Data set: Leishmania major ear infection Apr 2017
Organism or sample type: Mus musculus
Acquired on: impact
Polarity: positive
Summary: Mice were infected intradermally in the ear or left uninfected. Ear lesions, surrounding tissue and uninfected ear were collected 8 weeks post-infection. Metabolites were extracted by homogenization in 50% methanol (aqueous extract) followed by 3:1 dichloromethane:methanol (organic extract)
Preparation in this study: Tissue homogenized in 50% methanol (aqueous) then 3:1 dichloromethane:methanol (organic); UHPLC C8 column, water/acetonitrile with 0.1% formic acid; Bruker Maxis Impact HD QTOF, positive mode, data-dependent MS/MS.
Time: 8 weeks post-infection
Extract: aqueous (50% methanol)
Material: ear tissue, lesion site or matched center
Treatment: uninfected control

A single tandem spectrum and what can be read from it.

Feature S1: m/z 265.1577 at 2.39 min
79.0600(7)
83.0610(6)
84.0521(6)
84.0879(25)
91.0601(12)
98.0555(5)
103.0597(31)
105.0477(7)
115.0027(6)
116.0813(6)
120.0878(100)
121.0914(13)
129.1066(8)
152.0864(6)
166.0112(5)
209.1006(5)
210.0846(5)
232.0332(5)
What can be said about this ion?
Unknown.
